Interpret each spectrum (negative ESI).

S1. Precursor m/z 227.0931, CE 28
57.035[23] <C3H5O- (loss of C8H10O4)>, 59.014[37] <C2H3O2- (loss of C9H12O3)>, 68.995[59], 73.029[14] <C3H5O2- (loss of C8H10O3)>, 79.957[18], 83.050[41] <C5H7O- (loss of C6H8O4)>, 84.048[11], 87.009[33] <C3H3O3- (loss of C8H12O2)>, 96.968[12], 97.066[42] <C6H9O- (loss of C5H6O4)>, 100.934[14], 112.986[100], 125.061[32] <C7H9O2- (loss of C4H6O3)>, 127.041[17] <C6H7O3- (loss of C5H8O2)>, 139.077[21] <C8H11O2- (loss of C3H4O3)>, 139.113[25] <C9H15O- (loss of C2O4)>, 165.092[29] <C10H13O2- (loss of CH2O3)>, 165.129[23], 183.066[17] <C9H11O4- (loss of C2H4O)>, 183.103[79] <C10H15O3- (loss of CO2)>, 183.140[69], 209.118[19], 224.801[13], 227.093[100] <C11H15O5- precursor>
Assignment: Tentative composition C11H15O5-. The spectrum may be mixed. Eluted at 12.0 min.

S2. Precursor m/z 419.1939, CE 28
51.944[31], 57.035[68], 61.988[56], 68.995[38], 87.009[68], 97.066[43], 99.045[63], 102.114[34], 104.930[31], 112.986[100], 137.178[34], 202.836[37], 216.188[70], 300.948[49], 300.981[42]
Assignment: Tentative composition C19H31O10-. This scan alone may not settle the call. Some main peaks are unassigned, so the spectrum may be mixed. The spectrum may be mixed. Eluted at 12.1 min.

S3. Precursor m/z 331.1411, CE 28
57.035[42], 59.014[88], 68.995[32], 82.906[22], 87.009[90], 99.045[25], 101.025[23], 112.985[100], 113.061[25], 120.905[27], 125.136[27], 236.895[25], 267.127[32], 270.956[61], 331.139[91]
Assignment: By mass alone: 113.061 C6H9O2-, 101.025 C4H5O3-, 87.009 C3H3O3-, 59.014 C2H3O2-, 57.035 C3H5O-. The spectrum may be mixed. Eluted at 12.1 min.

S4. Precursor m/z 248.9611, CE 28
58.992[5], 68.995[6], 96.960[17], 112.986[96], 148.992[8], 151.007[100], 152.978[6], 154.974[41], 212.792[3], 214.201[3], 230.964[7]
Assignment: Reads as inorganic or metal-containing ion. The spectrum may be mixed. Eluted at 12.1 min.

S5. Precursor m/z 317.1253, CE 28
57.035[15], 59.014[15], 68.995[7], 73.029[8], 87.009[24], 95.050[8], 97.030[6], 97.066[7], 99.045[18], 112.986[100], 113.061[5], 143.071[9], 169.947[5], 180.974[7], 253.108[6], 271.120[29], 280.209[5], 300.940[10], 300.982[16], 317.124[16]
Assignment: Tentative composition C14H21O8-. This spectrum alone may not be enough to confirm it. The spectrum may be mixed. Eluted at 12.1 min.

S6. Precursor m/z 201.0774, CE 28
57.035[16] <C3H5O- (loss of C6H8O4)>, 59.014[44] <C2H3O2- (loss of C7H10O3)>, 75.008[9] <C2H3O3- (loss of C7H10O2)>, 87.009[100] <C3H3O3- (loss of C6H10O2)>, 95.050[11] <C6H7O- (loss of C3H6O4)>, 97.066[9] <C6H9O- (loss of C3H4O4)>, 99.046[15] <C5H7O2- (loss of C4H6O3)>, 103.004[37] <C3H3O4- (loss of C6H10O)>, 113.061[34] <C6H9O2- (loss of C3H4O3)>, 121.066[9] <C8H9O- (loss of CH4O4)>, 129.056[11] <C6H9O3- (loss of C3H4O2)>, 139.077[17] <C8H11O2- (loss of CH2O3)>, 139.113[83], 143.072[9] <C7H11O3- (loss of C2H2O2)>, 157.087[34] <C8H13O3- (loss of CO2)>, 158.893[12], 159.894[20], 161.857[8], 183.103[18], 201.078[83] <C9H13O5- precursor>
Assignment: Tentative composition C9H13O5-. This scan alone may not settle the call. The spectrum may be mixed. Eluted at 12.1 min.

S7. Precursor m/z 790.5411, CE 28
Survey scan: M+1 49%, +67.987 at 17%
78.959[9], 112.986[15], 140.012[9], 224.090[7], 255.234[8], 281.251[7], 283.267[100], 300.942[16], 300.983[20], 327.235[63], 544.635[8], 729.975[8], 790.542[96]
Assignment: The ion is C45H77NO8P-. Eluted at 12.1 min.

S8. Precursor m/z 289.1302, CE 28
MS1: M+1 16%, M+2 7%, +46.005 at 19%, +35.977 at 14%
57.035[35] <C3H5O->, 58.006[24], 59.014[43] <C2H3O2->, 69.018[13], 73.029[21] <C3H5O2->, 87.009[55] <C3H3O3->, 87.045[16] <C4H7O2->, 94.925[32], 97.029[14] <C5H5O2- (loss of C8H16O5)>, 97.066[32] <C6H9O- (loss of C7H12O6)>, 97.904[13], 99.045[19] <C5H7O2- (loss of C8H14O5)>, 113.061[18] <C6H9O2- (loss of C7H12O5)>, 164.997[13], 185.082[26] <C9H13O4- (loss of C4H8O3)>, 289.129[100] <C13H21O7- precursor>
Assignment: Tentative composition C13H21O7-. Eluted at 12.1 min.

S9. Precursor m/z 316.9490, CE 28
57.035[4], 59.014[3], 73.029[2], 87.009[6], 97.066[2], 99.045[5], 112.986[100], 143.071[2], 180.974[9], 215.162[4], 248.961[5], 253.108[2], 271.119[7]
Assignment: Reads as salt cluster ion (C5HO6F6Na2-). The spectrum may be mixed. Eluted at 12.1 min.

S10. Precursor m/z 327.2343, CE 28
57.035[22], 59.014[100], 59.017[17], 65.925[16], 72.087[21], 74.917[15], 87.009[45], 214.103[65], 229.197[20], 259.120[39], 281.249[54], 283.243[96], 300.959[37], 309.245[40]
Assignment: By mass alone: 87.009 C3H3O3-, 59.014 C2H3O2-, 57.035 C3H5O-. The spectrum may be mixed. Eluted at 12.1 min.

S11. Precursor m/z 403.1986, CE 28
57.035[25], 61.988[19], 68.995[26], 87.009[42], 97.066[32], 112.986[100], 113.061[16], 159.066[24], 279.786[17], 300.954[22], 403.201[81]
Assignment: By mass alone: 159.066 C7H11O4-, 113.061 C6H9O2-, 97.066 C6H9O-, 87.009 C3H3O3-, 57.035 C3H5O-. The spectrum may be mixed. Eluted at 12.1 min.

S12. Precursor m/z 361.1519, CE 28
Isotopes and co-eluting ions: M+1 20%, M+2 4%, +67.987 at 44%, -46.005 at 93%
53.962[22], 57.035[45] <C3H5O->, 73.029[36] <C3H5O2->, 87.009[59] <C3H3O3->, 87.906[27], 89.025[46] <C3H5O3->, 94.127[26], 99.045[100] <C5H7O2->, 109.078[25], 112.986[26], 113.061[29] <C6H9O2->, 300.958[35], 315.146[41] <C15H23O7- (loss of CH2O2)>, 315.184[36], 361.149[43] <C16H25O9- precursor>
Assignment: Tentative composition C16H25O9-. This ion alone may not settle the call. Eluted at 12.1 min.

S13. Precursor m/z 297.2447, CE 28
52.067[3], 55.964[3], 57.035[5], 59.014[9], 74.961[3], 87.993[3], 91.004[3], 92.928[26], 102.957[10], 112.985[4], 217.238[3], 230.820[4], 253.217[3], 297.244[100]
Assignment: Tentative composition C18H33O3-. This scan alone may not settle the call. The spectrum may be mixed. Eluted at 12.1 min.

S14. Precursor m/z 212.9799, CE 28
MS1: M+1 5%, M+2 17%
87.009[11], 127.040[3], 145.051[6], 168.990[100] <C3F7- (loss of CO2)>, 169.087[4], 169.123[3]
Assignment: Tentatively PFBA, O=C(O)C(F)(F)C(F)(F)C(F)(F)F (C4HF7O2, [M-H]-). Eluted at 12.1 min.
Candidates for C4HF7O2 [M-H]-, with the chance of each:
PFBA, O=C(O)C(F)(F)C(F)(F)C(F)(F)F 0.57
other 0.43

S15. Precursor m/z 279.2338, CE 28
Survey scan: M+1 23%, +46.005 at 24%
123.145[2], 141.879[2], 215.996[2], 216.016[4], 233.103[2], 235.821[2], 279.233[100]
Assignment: Tentative composition C18H31O2-. This scan alone may not settle the call. Eluted at 12.2 min.

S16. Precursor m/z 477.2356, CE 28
57.035[60] <C3H5O->, 71.013[43], 73.029[51] <C3H5O2->, 87.009[80] <C3H3O3->, 94.126[39], 95.050[49] <C6H7O->, 97.066[98] <C6H9O->, 99.045[46] <C5H7O2->, 112.986[100], 113.061[70] <C6H9O2->, 131.946[46], 300.952[77], 397.944[43]
Assignment: Tentative composition C22H37O11-. This ion alone may not settle the call. The spectrum may be mixed. Eluted at 12.2 min.

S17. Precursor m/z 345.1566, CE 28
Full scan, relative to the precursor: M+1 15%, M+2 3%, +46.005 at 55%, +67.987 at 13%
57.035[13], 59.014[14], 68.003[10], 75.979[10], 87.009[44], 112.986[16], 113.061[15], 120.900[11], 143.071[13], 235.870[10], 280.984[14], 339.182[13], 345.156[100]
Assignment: Reads as magnesium adduct ion (MgC15H28NO4Cl-). Eluted at 12.2 min.

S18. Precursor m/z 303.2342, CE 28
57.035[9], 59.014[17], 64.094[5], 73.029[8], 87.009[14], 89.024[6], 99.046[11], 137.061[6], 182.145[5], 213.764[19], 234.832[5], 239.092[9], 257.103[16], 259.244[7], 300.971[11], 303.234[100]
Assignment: The ion is C20H31O2-. This scan alone may not settle the call. The spectrum may be mixed. Eluted at 12.2 min.

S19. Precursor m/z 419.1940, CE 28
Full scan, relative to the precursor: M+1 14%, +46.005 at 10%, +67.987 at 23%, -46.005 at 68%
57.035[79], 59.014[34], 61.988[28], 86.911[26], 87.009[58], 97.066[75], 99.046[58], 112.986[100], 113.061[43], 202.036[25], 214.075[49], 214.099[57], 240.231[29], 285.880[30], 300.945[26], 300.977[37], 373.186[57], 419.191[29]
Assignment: Tentative composition C19H31O10-. This scan alone may not settle the call. Eluted at 12.2 min.

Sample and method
Organism: Mus musculus
MS platform: Thermo Q Exactive HF hybrid Orbitrap
Preparation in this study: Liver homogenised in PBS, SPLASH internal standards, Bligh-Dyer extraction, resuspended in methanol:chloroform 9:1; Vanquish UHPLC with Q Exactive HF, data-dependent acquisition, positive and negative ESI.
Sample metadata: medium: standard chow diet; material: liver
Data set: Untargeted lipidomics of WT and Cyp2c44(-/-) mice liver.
